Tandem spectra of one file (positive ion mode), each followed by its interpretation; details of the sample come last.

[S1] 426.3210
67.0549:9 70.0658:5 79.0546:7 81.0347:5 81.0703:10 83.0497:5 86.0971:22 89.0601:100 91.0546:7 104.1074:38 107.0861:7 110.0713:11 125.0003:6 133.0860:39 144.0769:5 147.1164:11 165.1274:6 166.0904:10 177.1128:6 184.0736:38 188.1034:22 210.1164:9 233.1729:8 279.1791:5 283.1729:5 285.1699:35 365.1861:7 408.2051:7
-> Candidate ion formulas, none certain: C24H44NO5+ (79% of fragment height). Assuming C24H44NO5+: assigned ions: 285.1699 C15H25O5+, 165.1274 C11H17O+, 147.1164 C11H15+, 107.0861 C8H11+, 91.0546 C7H7+, 83.0497 C5H7O+, 81.0703 C6H9+, 81.0347 C5H5O+, 79.0546 C6H7+, 67.0549 C5H7+. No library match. Elutes at 3.9 min.

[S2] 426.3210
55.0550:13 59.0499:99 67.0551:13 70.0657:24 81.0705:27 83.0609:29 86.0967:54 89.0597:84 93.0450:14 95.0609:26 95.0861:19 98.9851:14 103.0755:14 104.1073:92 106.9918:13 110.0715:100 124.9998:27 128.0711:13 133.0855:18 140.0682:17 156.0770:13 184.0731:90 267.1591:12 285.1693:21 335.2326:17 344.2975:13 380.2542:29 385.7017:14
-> Low-mass fragments fit 104.1073 C5H14NO+, 95.0861 C7H11+, 95.0609 C5H7N2+, 89.0597 C4H9O2+, 86.0967 C5H12N+, 83.0609 C4H7N2+, 81.0705 C6H9+, 70.0657 C4H8N+, 67.0551 C5H7+, 59.0499 C3H7O+, 55.0550 C4H7+. Commonly read as 104.1073 (choline), 89.0597 (polyethylene glycol unit), 70.0657 (proline immonium), though other structures fit. Formula: undetermined. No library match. Elutes at 4.0 min.

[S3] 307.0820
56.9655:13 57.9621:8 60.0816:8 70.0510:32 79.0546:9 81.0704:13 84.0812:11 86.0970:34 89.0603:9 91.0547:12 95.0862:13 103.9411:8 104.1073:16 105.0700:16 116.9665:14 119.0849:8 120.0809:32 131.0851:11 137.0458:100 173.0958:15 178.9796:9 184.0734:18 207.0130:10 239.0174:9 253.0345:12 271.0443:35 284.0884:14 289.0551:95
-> Best ion formula, uncertain: C16H11N4O3+. The call may need more than this one scan. Elutes at 4.0 min.

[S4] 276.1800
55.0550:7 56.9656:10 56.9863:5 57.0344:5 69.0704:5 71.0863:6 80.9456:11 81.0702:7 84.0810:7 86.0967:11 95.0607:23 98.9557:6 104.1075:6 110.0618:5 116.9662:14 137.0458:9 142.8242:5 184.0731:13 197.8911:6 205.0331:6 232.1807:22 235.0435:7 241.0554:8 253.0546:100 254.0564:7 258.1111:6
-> Low-mass fragments fit 104.1075 C5H14NO+, 95.0607 C5H7N2+, 86.0967 C5H12N+, 84.0810 C5H10N+, 81.0702 C6H9+, 71.0863 C5H11+, 69.0704 C5H9+, 57.0344 C3H5O+, 55.0550 C4H7+. Formula: undetermined. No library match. Elutes at 3.9 min.

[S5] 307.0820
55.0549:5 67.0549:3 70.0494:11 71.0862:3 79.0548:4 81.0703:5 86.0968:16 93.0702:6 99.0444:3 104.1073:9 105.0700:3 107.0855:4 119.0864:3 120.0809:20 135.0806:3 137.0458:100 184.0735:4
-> Low-mass fragments fit 120.0809 C8H10N+, 104.1073 C5H14NO+, 93.0702 C7H9+, 86.0968 C5H12N+, 81.0703 C6H9+. Commonly read as 120.0809 (phenylalanine immonium), though other structures fit. Formula: undetermined. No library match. Elutes at 3.9 min.

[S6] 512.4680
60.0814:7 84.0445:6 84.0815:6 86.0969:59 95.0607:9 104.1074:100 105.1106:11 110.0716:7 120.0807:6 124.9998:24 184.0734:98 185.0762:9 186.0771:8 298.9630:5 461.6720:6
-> Low-mass fragments fit 104.1074 C5H14NO+, 95.0607 C5H7N2+, 86.0969 C5H12N+, 84.0815 C5H10N+, 84.0445 C4H6NO+, 60.0814 C3H10N+. Commonly read as 104.1074 (choline), though other structures fit. Formula: undetermined. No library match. Elutes at 3.9 min.

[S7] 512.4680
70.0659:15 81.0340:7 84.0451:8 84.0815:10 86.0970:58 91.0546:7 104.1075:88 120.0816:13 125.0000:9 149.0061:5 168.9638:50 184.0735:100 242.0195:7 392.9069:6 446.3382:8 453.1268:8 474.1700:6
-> Low-mass fragments fit 120.0816 C8H10N+, 104.1075 C5H14NO+, 91.0546 C7H7+, 86.0970 C5H12N+, 84.0815 C5H10N+, 84.0451 C4H6NO+, 70.0659 C4H8N+. Commonly read as 104.1075 (choline), though other structures fit. Formula: undetermined. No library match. Elutes at 4.0 min.

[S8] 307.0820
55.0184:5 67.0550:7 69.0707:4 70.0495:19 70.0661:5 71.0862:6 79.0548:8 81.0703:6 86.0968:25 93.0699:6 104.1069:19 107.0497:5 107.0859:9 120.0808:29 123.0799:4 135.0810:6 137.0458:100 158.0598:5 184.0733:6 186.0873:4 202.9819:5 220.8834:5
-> Low-mass fragments fit 107.0859 C8H11+, 104.1069 C5H14NO+, 93.0699 C7H9+, 86.0968 C5H12N+, 81.0703 C6H9+, 79.0548 C6H7+, 71.0862 C5H11+, 70.0661 C4H8N+, 67.0550 C5H7+. Commonly read as 104.1069 (choline), though other structures fit. Formula: undetermined. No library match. Elutes at 3.9 min.

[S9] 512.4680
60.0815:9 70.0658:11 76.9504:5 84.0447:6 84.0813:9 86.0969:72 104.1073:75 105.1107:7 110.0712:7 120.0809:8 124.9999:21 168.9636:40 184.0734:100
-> Low-mass fragments fit 120.0809 C8H10N+, 104.1073 C5H14NO+, 86.0969 C5H12N+, 84.0813 C5H10N+, 84.0447 C4H6NO+, 70.0658 C4H8N+, 60.0815 C3H10N+. Commonly read as 104.1073 (choline), though other structures fit. Formula: undetermined. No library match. Elutes at 3.9 min.

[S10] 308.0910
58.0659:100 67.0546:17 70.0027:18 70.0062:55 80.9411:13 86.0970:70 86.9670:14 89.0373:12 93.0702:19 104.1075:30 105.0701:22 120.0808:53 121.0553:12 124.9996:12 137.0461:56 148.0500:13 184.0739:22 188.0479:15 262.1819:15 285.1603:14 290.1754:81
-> Low-mass fragments fit 105.0701 C8H9+, 104.1075 C5H14NO+, 93.0702 C7H9+, 86.0970 C5H12N+, 67.0546 C5H7+, 58.0659 C3H8N+. Commonly read as 104.1075 (choline), though other structures fit. Formula: undetermined. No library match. Elutes at 3.9 min.

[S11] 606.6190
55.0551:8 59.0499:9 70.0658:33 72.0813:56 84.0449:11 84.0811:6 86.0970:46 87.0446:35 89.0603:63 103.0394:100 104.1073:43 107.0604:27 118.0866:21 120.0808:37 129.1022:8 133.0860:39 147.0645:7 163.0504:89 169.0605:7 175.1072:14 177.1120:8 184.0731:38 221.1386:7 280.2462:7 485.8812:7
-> Low-mass fragments fit 118.0866 C5H12NO2+, 104.1073 C5H14NO+, 103.0394 C4H7O3+, 89.0603 C4H9O2+, 87.0446 C4H7O2+, 86.0970 C5H12N+, 84.0811 C5H10N+, 84.0449 C4H6NO+, 72.0813 C4H10N+, 70.0658 C4H8N+, 59.0499 C3H7O+, 55.0551 C4H7+. Commonly read as 104.1073 (choline), 89.0603 (polyethylene glycol unit), 70.0658 (proline immonium), though other structures fit. Formula: undetermined. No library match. Elutes at 3.9 min.

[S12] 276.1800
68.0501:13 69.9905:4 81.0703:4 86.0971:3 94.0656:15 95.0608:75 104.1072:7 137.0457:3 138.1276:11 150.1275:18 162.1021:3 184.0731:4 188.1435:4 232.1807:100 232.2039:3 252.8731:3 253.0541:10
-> Low-mass fragments fit 104.1072 C5H14NO+, 95.0608 C5H7N2+, 94.0656 C6H8N+, 68.0501 C4H6N+. Formula: undetermined. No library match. Elutes at 3.9 min.

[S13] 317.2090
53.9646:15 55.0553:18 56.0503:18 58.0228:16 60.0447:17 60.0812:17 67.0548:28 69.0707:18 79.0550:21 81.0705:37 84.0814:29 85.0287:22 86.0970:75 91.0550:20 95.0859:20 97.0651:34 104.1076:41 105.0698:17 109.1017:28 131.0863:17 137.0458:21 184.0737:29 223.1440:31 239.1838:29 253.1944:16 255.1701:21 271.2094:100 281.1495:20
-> Precursor loses CH2O2 + H2O to 253.1944. Low-mass fragments fit 109.1017 C8H13+, 104.1076 C5H14NO+, 95.0859 C7H11+, 91.0550 C7H7+, 86.0970 C5H12N+, 85.0287 C4H5O2+, 84.0814 C5H10N+, 81.0705 C6H9+, 79.0550 C6H7+, 69.0707 C5H9+, 67.0548 C5H7+, 60.0812 C3H10N+, 60.0447 C2H6NO+, 56.0503 C3H6N+, 55.0553 C4H7+. Commonly read as 104.1076 (choline), 91.0550 (benzyl or tropylium), 85.0287 (the acylcarnitine marker), though other structures fit. Formula: undetermined. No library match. Elutes at 3.9 min.

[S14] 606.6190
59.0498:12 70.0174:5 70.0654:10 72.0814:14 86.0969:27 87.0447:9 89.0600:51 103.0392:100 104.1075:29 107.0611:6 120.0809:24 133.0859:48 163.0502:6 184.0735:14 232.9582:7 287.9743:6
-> Low-mass fragments fit 120.0809 C8H10N+, 104.1075 C5H14NO+, 103.0392 C4H7O3+, 89.0600 C4H9O2+, 87.0447 C4H7O2+, 86.0969 C5H12N+, 72.0814 C4H10N+, 70.0654 C4H8N+, 59.0498 C3H7O+. Commonly read as 120.0809 (phenylalanine immonium), 104.1075 (choline), 89.0600 (polyethylene glycol unit), though other structures fit. Formula: undetermined. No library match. Elutes at 3.9 min.

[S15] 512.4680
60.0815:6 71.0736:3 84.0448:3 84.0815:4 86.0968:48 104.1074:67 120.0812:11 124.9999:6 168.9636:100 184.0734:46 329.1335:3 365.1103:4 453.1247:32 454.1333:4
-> Low-mass fragments fit 120.0812 C8H10N+, 104.1074 C5H14NO+, 86.0968 C5H12N+, 60.0815 C3H10N+. Commonly read as 104.1074 (choline), though other structures fit. Formula: undetermined. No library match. Elutes at 3.9 min.

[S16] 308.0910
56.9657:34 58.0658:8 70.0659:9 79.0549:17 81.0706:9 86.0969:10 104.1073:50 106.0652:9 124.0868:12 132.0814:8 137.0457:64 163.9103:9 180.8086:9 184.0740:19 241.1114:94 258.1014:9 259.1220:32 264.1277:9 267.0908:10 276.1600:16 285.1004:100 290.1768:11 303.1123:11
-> Low-mass fragments fit 132.0814 C9H10N+, 106.0652 C7H8N+, 104.1073 C5H14NO+, 86.0969 C5H12N+, 81.0706 C6H9+, 79.0549 C6H7+, 70.0659 C4H8N+, 58.0658 C3H8N+. Commonly read as 104.1073 (choline), though other structures fit. Formula: undetermined. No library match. Elutes at 3.9 min.

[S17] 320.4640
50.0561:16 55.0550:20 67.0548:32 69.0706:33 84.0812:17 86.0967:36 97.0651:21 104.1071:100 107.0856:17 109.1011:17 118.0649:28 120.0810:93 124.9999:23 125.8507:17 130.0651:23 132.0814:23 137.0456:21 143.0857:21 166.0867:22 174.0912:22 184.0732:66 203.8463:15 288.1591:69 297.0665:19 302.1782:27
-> Low-mass fragments fit 120.0810 C8H10N+, 107.0856 C8H11+, 104.1071 C5H14NO+, 86.0967 C5H12N+, 84.0812 C5H10N+, 69.0706 C5H9+, 67.0548 C5H7+, 55.0550 C4H7+. Commonly read as 120.0810 (phenylalanine immonium), 104.1071 (choline), 84.0812 (lysine or pipecolate immonium), though other structures fit. Formula: undetermined. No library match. Elutes at 3.9 min.

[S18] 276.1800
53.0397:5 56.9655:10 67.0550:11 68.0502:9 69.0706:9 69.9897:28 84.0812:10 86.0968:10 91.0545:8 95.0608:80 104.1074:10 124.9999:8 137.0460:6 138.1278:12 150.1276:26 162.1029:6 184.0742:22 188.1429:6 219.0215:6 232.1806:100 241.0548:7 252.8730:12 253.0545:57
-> Low-mass fragments fit 104.1074 C5H14NO+, 95.0608 C5H7N2+, 91.0545 C7H7+, 86.0968 C5H12N+, 84.0812 C5H10N+, 69.0706 C5H9+, 68.0502 C4H6N+, 67.0550 C5H7+, 53.0397 C4H5+. Formula: undetermined. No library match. Elutes at 3.9 min.

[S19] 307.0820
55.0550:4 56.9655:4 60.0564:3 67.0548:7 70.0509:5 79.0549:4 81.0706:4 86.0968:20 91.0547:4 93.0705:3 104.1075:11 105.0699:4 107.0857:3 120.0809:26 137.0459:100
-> Low-mass fragments fit 120.0809 C8H10N+, 104.1075 C5H14NO+, 86.0968 C5H12N+, 67.0548 C5H7+. Commonly read as 120.0809 (phenylalanine immonium), though other structures fit. Formula: undetermined. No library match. Elutes at 3.9 min.

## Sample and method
Organism or sample type: Papio
Acquired on: Q Exactive
Study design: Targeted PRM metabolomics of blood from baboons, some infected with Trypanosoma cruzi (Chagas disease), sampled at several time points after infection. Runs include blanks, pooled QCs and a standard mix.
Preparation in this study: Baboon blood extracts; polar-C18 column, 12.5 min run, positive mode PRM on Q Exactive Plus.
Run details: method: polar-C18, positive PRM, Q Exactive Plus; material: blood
Study: Massive UTEP BB Pos PRM 04192019
Accession: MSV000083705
